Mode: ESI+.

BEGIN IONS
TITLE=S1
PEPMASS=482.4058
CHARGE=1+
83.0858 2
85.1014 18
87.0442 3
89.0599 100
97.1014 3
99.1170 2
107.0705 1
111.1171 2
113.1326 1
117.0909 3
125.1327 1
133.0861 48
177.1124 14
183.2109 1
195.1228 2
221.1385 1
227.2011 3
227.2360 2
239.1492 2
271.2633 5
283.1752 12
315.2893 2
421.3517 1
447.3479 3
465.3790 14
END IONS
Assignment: Fragments with one fitting formula: 133.0861 C6H13O3+, 89.0599 C4H9O2+, 85.1014 C6H13+. Commonly read as 133.0861 (polyethylene glycol unit), 89.0599 (polyethylene glycol unit), though other structures fit. Observed at 666 s.

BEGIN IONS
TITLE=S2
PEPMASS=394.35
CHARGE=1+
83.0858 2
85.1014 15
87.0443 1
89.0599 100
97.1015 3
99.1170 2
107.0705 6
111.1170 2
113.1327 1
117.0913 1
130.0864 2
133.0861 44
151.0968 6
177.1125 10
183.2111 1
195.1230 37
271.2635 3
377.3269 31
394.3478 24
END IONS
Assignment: Fragments with one fitting formula: 151.0968 C6H15O4+, 133.0861 C6H13O3+, 107.0705 C4H11O3+, 89.0599 C4H9O2+, 85.1014 C6H13+. Commonly read as 133.0861 (polyethylene glycol unit), 89.0599 (polyethylene glycol unit), though other structures fit. Observed at 667 s.

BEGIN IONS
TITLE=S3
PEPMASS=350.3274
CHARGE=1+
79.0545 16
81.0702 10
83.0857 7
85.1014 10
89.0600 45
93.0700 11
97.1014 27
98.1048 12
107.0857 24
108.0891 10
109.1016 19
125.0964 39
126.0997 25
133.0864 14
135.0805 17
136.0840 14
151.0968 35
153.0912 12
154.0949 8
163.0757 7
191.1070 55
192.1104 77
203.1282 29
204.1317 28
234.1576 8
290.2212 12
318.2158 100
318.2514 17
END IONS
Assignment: Fragments with one fitting formula: 151.0968 C6H15O4+, 135.0805 C9H11O+, 133.0864 C6H13O3+, 125.0964 C8H13O+, 109.1016 C8H13+, 107.0857 C8H11+, 97.1014 C7H13+, 93.0700 C7H9+, 89.0600 C4H9O2+, 85.1014 C6H13+, 83.0857 C6H11+, 81.0702 C6H9+, 79.0545 C6H7+. Commonly read as 89.0600 (polyethylene glycol unit), though other structures fit. Observed at 669 s.

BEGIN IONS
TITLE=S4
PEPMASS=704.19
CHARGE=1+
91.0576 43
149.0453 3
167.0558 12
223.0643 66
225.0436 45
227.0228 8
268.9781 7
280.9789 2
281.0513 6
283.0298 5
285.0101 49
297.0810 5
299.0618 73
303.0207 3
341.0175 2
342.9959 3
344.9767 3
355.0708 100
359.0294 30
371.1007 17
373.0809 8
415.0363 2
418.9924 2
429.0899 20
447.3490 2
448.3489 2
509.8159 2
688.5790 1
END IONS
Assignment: Reads as siloxane background ion. Estimated probability 0.95. Observed at 675 s.

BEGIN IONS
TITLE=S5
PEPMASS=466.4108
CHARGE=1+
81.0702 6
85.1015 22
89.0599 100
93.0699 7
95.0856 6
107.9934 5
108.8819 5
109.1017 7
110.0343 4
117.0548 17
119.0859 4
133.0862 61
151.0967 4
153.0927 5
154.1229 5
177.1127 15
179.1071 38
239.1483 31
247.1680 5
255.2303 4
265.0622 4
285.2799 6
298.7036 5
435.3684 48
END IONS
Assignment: Fragments with one fitting formula: 133.0862 C6H13O3+, 117.0548 C5H9O3+, 109.1017 C8H13+, 95.0856 C7H11+, 93.0699 C7H9+, 89.0599 C4H9O2+, 85.1015 C6H13+, 81.0702 C6H9+. Commonly read as 133.0862 (polyethylene glycol unit), 89.0599 (polyethylene glycol unit), though other structures fit. Observed at 680 s.

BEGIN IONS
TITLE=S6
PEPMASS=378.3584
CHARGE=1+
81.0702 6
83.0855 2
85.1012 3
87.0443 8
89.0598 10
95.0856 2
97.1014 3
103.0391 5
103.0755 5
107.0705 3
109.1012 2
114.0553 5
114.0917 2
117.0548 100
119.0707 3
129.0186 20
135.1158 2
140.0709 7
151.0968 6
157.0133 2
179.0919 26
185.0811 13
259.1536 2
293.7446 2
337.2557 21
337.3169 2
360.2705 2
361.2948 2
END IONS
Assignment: Fragments with one fitting formula: 151.0968 C6H15O4+, 140.0709 C7H10NO2+, 129.0186 C5H5O4+, 117.0548 C5H9O3+, 114.0553 C5H8NO2+, 103.0391 C4H7O3+, 89.0598 C4H9O2+, 87.0443 C4H7O2+, 81.0702 C6H9+. Observed at 682 s.

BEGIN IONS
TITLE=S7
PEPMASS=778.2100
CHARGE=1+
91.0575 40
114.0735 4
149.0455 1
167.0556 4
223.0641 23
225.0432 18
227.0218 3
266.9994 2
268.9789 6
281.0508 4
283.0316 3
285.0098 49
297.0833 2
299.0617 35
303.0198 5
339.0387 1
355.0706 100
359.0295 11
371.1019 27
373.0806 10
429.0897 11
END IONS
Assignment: Reads as siloxane background ion. Estimated probability 0.95. Observed at 687 s.

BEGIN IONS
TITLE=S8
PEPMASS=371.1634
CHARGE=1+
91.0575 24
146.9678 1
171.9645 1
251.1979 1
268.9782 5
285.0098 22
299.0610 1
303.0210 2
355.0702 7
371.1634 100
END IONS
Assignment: Reads as siloxane background ion. Estimated probability 0.95. Observed at 695 s.

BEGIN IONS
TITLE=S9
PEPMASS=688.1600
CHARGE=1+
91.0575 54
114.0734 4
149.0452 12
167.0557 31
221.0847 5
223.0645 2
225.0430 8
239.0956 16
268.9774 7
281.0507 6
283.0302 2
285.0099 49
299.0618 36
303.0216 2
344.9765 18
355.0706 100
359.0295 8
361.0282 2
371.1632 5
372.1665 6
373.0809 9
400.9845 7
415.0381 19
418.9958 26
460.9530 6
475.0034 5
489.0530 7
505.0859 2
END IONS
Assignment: Reads as siloxane background ion. Estimated probability 0.95. Observed at 700 s.

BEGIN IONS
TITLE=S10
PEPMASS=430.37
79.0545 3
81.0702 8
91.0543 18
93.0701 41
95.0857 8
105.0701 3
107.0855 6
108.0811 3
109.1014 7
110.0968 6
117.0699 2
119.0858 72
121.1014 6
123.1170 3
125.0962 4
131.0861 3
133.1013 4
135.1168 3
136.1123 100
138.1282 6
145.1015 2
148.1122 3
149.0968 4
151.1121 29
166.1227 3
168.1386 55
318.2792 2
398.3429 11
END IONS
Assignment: Fragments with one fitting formula: 168.1386 C10H18NO+, 151.1121 C10H15O+, 138.1282 C9H16N+, 136.1123 C9H14N+, 121.1014 C9H13+, 119.0858 C9H11+, 110.0968 C7H12N+, 109.1014 C8H13+, 107.0855 C8H11+, 95.0857 C7H11+, 93.0701 C7H9+, 91.0543 C7H7+, 81.0702 C6H9+. Commonly read as 91.0543 (benzyl or tropylium), though other structures fit. Observed at 704 s.

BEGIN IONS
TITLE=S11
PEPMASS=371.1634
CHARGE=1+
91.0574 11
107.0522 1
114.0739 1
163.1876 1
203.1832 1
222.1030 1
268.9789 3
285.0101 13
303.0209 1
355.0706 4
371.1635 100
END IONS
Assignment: Reads as siloxane background ion. Estimated probability 0.95. Observed at 707 s.

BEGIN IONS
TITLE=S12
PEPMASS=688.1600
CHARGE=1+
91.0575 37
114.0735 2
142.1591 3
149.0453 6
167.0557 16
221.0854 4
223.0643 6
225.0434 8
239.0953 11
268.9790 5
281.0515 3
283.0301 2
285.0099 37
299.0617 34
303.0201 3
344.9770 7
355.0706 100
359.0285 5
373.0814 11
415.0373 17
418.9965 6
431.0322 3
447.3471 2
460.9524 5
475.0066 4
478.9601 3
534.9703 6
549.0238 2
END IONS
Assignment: Reads as siloxane background ion. Estimated probability 0.95. Observed at 709 s.

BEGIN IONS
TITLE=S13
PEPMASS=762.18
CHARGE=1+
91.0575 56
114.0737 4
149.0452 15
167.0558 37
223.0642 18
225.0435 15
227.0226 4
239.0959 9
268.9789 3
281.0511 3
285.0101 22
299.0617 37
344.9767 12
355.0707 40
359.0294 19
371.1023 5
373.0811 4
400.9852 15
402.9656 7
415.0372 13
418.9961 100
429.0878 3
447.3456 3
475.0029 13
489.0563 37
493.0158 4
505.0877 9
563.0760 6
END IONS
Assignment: Reads as siloxane background ion. Estimated probability 0.95. Observed at 720 s.

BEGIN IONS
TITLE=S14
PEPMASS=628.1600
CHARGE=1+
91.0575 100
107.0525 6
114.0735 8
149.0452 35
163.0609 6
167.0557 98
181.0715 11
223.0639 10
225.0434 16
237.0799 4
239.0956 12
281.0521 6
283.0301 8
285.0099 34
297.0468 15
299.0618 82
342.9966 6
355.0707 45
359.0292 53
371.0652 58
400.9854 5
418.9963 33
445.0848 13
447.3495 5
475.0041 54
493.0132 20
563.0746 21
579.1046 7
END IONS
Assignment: Reads as siloxane background ion. Estimated probability 0.95. Observed at 721 s.

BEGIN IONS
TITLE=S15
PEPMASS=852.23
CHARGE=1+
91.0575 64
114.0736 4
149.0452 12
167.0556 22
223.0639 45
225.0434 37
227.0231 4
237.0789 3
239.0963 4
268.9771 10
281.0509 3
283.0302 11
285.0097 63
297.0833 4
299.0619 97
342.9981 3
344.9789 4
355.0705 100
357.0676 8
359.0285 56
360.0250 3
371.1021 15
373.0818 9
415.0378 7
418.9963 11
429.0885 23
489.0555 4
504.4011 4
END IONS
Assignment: Reads as siloxane background ion. Estimated probability 0.95. Observed at 722 s.

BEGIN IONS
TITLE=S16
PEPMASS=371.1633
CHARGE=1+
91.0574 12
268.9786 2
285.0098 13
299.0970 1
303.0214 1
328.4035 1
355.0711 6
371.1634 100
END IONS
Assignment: Reads as siloxane background ion. Estimated probability 0.95. Observed at 726 s.

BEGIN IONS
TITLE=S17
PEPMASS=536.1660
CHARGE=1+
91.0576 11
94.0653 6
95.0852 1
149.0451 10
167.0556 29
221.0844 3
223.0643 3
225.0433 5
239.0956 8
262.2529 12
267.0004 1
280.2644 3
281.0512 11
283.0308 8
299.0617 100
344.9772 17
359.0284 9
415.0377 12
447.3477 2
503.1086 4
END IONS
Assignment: Fragments with one fitting formula: 149.0451 C5H9O5+, 94.0653 C6H8N+. Observed at 728 s.

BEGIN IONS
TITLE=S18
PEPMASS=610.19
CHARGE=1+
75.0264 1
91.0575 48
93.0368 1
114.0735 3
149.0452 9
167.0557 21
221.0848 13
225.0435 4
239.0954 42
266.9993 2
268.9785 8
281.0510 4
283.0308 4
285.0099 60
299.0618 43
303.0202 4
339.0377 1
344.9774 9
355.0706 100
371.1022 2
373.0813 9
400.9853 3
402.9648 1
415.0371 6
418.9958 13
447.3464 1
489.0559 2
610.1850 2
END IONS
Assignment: Reads as siloxane background ion. Estimated probability 0.95. Observed at 729 s.

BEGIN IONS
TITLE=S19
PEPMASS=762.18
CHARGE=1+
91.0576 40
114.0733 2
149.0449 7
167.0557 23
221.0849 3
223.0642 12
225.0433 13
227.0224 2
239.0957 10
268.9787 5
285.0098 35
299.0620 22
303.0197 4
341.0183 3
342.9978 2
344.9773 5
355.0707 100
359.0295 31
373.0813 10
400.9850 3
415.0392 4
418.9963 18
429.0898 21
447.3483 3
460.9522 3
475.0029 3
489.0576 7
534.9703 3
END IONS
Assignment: Reads as siloxane background ion. Estimated probability 0.95. Observed at 733 s.

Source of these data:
Source given for the study: environmental samples
Mass spectrometer: Q Exactive
Sample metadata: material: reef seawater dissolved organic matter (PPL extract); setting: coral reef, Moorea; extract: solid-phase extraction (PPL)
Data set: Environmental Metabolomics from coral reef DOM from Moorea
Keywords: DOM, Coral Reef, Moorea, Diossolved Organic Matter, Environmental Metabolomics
